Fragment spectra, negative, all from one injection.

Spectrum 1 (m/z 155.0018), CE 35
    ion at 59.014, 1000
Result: Tentative composition C3H7O5S-. This spectrum alone may not be enough to confirm it. tR 622 s.
Peak assignments: 59.014 C2H3O2- (loss of CH4O3S)
Chance of each structure for C3H8O5S [M-H]-: LLQ, O=S(=O)(O)CC(O)CO: 0.45; 2,2-dihydroxypropane-1-sulfonic acid, CC(O)(O)CS(=O)(=O)O: 0.03; other: 0.52

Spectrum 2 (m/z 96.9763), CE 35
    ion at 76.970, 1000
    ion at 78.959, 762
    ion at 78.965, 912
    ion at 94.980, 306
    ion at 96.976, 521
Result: Reads as inorganic or metal-containing ion. tR 623 s.

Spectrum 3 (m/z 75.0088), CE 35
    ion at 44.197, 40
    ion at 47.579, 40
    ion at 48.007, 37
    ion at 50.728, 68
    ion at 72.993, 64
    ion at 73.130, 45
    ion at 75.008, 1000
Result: Ion formula C2H3O3-; adduct and structure open. This scan alone may not settle the call. tR 623 s.

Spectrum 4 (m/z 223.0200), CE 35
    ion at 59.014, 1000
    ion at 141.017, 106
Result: Probably not a sample metabolite as such: salt cluster ion, C6H9O6Na2-. tR 624 s.

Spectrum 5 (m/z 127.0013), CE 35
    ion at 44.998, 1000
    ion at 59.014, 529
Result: Probably not a sample metabolite as such: salt cluster ion, C3H4O4Na-. tR 625 s.

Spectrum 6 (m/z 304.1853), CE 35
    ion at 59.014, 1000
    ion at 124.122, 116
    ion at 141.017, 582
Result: Precursor loses C6H12O6 to 124.122. Low-mass fragments fit 59.014 C2H3O2-. No confident formula. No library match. tR 625 s.

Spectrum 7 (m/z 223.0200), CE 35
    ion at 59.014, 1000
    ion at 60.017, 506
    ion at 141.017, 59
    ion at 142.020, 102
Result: Probably not a sample metabolite as such: salt cluster ion, C6H9O6Na2-. tR 627 s.

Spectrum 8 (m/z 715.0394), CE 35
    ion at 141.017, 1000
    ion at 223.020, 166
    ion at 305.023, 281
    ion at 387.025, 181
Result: Probably not a sample metabolite as such: salt cluster ion, C18H27O18Na8-. tR 627 s.

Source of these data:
Source: Homo sapiens
MS platform: Thermo Orbitrap Fusion Lumos Tribrid
Preparation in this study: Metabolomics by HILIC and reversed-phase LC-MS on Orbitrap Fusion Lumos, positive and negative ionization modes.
Sample: material: CAR-T cells; treatment: rapamycin (mTOR inhibitor); method: HILIC negative mode; health: leukemia, short-term responder to CD19 CAR T therapy
Study: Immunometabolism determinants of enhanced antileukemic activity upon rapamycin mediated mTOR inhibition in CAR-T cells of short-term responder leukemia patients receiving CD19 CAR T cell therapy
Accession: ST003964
